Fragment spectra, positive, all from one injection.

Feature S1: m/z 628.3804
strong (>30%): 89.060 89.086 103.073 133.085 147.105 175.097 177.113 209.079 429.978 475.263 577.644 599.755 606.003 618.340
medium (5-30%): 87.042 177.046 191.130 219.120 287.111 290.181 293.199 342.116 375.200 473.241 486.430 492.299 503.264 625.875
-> Fragments with one fitting formula: 89.060 C4H9O2+, 87.042 C4H7O2+. Retention time: 4.4 min.

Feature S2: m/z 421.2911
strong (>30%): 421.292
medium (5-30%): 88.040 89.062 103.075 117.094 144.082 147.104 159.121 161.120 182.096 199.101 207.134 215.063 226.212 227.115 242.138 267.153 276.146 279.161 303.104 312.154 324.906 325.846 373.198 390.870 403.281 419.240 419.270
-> Mass differences fit H2O to 403.281. Fragments with one fitting formula: 89.062 C4H9O2+, 88.040 C3H6NO2+. Retention time: 4.5 min.

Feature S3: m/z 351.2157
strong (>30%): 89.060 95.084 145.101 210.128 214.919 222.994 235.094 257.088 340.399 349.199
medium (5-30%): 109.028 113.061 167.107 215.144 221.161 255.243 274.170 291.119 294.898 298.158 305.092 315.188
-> Fragments with one fitting formula: 113.061 C6H9O2+, 89.060 C4H9O2+. Retention time: 3.9 min.

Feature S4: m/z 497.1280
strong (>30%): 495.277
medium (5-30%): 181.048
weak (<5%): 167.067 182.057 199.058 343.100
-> Ion formula C22H25O13+; adduct and structure open. Much of the strong signal is not assigned to this ion. Retention time: 3.0 min.

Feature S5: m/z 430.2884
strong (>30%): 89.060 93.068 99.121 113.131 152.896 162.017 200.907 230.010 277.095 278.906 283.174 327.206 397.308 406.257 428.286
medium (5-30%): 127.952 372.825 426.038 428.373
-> Fragments with one fitting formula: 113.131 C8H17+, 89.060 C4H9O2+. Retention time: 7.8 min.

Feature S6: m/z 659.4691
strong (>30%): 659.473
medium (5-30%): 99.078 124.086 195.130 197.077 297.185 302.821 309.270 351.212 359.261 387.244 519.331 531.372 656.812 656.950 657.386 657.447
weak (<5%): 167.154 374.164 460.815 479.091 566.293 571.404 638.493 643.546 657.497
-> Best ion formula, uncertain: C34H68NaO10+. This ion alone may not settle the call. Retention time: 8.3 min.

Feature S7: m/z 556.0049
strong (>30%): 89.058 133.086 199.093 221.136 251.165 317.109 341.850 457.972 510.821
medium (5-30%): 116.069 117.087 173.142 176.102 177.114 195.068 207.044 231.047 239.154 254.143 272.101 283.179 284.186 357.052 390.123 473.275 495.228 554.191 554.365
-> Fragments with one fitting formula: 116.069 C5H10NO2+, 89.058 C4H9O2+. Retention time: 3.9 min.

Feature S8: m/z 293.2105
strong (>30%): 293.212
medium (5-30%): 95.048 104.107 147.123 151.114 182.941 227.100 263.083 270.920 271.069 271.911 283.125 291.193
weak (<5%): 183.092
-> Fragments with one fitting formula: 147.123 C5H15N4O+, 104.107 C5H14NO+. Retention time: 5.6 min.

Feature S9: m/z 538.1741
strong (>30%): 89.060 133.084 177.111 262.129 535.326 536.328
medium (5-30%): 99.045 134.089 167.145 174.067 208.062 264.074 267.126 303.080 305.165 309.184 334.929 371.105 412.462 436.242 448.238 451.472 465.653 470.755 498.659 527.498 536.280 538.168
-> Fragments with one fitting formula: 167.145 C11H19O+, 89.060 C4H9O2+. Retention time: 4.1 min.

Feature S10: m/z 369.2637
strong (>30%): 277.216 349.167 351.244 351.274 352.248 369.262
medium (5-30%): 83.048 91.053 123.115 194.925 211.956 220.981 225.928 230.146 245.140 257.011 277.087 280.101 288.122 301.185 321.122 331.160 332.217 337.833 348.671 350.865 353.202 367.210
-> Best ion formula, uncertain: C21H37O5+. Much of the strong signal is not assigned to this ion. Retention time: 4.0 min.

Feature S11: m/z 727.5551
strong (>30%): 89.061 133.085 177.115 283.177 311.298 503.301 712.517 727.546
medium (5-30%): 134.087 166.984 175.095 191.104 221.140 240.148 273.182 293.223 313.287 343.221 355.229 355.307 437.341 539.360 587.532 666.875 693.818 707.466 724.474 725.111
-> Fragments with one fitting formula: 89.061 C4H9O2+. Retention time: 7.8 min.

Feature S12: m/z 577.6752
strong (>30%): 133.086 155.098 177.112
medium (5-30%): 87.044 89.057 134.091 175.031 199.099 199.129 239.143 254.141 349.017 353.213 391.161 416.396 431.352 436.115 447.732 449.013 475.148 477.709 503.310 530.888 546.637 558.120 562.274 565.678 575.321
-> Mass differences fit CH5N to 546.637. Fragments with one fitting formula: 87.044 C4H7O2+. Retention time: 3.9 min.

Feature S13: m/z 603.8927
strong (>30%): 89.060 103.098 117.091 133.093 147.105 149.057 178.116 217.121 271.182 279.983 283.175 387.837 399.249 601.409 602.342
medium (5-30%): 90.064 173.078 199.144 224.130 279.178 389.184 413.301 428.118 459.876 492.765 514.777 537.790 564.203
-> Fragments with one fitting formula: 103.098 C3H11N4+, 89.060 C4H9O2+. Retention time: 4.4 min.

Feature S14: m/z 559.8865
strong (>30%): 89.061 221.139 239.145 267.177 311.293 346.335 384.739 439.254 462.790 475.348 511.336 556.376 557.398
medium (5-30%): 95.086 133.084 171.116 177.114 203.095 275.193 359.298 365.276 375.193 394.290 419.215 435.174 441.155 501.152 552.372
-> Fragments with one fitting formula: 95.086 C7H11+, 89.061 C4H9O2+. Retention time: 7.7 min.

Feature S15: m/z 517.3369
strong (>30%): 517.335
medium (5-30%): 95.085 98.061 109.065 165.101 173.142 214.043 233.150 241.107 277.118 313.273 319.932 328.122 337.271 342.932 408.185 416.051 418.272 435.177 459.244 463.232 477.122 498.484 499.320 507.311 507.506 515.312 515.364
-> Mass differences fit C6H12O6 to 337.271. Retention time: 5.9 min.

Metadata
Sample origin: Homo sapiens
Mass spectrometer: maXis
Extract: ethanol-water 1:1
Method: C18 reverse phase, ESI positive, maXis
Clinical group: healthy
Material: facial skin swab
Study: Shiseido skin samples
Accession: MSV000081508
